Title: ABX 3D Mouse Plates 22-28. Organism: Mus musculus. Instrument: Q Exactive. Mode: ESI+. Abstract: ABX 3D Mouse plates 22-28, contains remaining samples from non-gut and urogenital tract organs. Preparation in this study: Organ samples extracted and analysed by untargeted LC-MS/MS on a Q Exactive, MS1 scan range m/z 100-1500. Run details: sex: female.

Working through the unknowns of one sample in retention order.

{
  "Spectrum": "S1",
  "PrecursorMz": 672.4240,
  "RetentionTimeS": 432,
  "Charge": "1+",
  "ions": {"57.0705": 1,"67.0547": 1,"71.0731": 1,"85.1016": 1,"86.0966": [28, "C5H12N+"],"91.9088": 1,"104.1066": 1,"109.1010": 4,"124.9998": 6,"146.9819": [16, "C2H5NaO4P+"],"170.8026": 1,"171.0829": 1,"184.0736": 100,"185.0751": 1,"272.0845": 1,"489.3562": 18,"612.2247": 1,"613.3480": [4, "C30H55NaO9P+"]}
}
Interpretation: Tentative composition C33H64NNaO9P+. Class: Glycerophospholipids. Confidence 0.63.

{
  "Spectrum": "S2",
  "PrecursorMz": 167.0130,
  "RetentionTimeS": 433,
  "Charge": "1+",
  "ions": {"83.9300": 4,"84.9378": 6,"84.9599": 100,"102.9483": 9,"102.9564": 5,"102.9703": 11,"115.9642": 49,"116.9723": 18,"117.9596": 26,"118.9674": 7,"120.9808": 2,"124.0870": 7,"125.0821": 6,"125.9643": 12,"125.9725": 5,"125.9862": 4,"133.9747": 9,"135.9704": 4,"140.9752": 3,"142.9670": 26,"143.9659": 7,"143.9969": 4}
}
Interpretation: Reads as inorganic or metal-containing ion. Confidence 0.80.

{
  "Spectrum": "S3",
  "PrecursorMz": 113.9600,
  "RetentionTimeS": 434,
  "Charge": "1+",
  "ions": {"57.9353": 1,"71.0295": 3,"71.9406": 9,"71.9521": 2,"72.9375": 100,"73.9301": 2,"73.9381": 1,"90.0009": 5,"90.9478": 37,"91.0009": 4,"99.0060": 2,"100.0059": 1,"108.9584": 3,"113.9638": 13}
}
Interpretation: Reads as inorganic or metal-containing ion. Confidence 0.80.

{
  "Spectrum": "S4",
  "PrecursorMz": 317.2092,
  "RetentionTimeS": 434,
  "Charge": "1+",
  "ions": {"67.0547": [3, "C5H7+"],"81.0701": [3, "C6H9+"],"91.0543": [11, "C7H7+"],"95.0855": [3, "C7H11+"],"105.0701": [9, "C8H9+"],"115.0390": [8, "C5H7O3+"],"119.0856": [3, "C9H11+"],"121.1015": [3, "C9H13+"],"129.0702": [3, "C10H9+"],"131.0857": [10, "C10H11+"],"133.1010": [3, "C10H13+"],"145.1014": [4, "C11H13+"],"147.1171": [2, "C11H15+"],"171.1178": [2, "C13H15+"],"183.1176": 2,"187.1483": [8, "C14H19+"],"201.1638": [3, "C15H21+"],"243.2119": [2, "C18H27+"],"267.2104": 3,"285.1846": 4,"285.2201": 3,"317.2091": [100, "C18H30NaO3+ precursor"]}
}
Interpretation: Tentative composition C18H30NaO3+. This scan alone may not settle the call. Confidence 0.74.
Chance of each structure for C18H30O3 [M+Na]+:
  NP-40, CC(C)(C)CC(C)(C)c1ccc(OCCOCCO)cc1 (0.26)
  juvenile hormone I, CCC(=CCCC(C)=CC(=O)OC)CCC1OC1(C)CC (0.05)
  other (0.69)

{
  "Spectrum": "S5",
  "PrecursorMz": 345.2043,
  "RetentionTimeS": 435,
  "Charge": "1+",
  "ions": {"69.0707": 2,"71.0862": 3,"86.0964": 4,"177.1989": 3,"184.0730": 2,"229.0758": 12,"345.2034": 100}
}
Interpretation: Fragments with one fitting formula: 86.0964 C5H12N+, 71.0862 C5H11+. Formula: undetermined. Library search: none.

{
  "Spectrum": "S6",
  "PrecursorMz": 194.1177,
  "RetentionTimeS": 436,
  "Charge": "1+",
  "ions": {"58.0656": [22, "C3H8N+"],"67.0546": 2,"71.9406": 3,"71.9521": 5,"79.0546": 1,"81.0701": 2,"93.0703": 1,"95.0855": 1,"107.0492": [3, "C7H7O+"],"111.9685": 5,"112.9668": 9,"121.1012": [3, "C9H13+"],"129.9788": 1,"130.9668": 3,"130.9776": 3,"130.9884": 1,"133.1010": 1,"135.0442": [65, "C8H7O2+"],"135.1168": 1,"148.9767": 4,"163.1115": 1,"194.1178": [100, "C11H16NO2+ precursor"]}
}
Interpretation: [M]+ of C11H16NO2; best candidate, uncertain: (4-carboxyphenyl)methyl-trimethylazanium, C[N+](C)(C)Cc1ccc(C(=O)O)cc1. Confidence 0.52.
Chance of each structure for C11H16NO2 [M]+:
  (4-carboxyphenyl)methyl-trimethylazanium, C[N+](C)(C)Cc1ccc(C(=O)O)cc1 (0.52)
  other (0.48)

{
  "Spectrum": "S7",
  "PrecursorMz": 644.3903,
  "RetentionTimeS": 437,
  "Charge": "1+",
  "ions": {"57.0704": [23, "C4H9+"],"67.0547": [20, "C5H7+"],"71.0495": [15, "C4H7O+"],"71.0859": [29, "C5H11+"],"81.0337": [100, "C5H5O+"],"81.0701": [14, "C6H9+"],"83.0857": [8, "C6H11+"],"85.1013": [18, "C6H13+"],"86.0966": [57, "C5H12N+"],"95.0856": [27, "C7H11+"],"99.0442": [7, "C5H7O2+"],"109.1014": [6, "C8H13+"],"123.1171": [7, "C9H15+"],"135.0807": [33, "C9H11O+"],"146.9817": 40,"184.0733": [57, "C5H15NO4P+"],"341.3056": [7, "C21H41O3+"],"461.3236": 61,"462.3294": 7,"503.3739": [79, "C31H51O5+"],"504.3779": 15,"585.3165": 23}
}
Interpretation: Tentative composition C33H59NO9P+. This scan alone may not settle the call. Confidence 0.74.

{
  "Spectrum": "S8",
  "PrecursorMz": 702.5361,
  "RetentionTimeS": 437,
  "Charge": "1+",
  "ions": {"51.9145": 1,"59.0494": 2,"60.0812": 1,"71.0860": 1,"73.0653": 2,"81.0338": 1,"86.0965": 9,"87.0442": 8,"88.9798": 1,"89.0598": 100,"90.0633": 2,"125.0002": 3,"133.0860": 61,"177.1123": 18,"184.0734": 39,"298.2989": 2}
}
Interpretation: Fragments with one fitting formula: 133.0860 C6H13O3+, 89.0598 C4H9O2+, 87.0442 C4H7O2+, 86.0965 C5H12N+. Formula: undetermined. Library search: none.
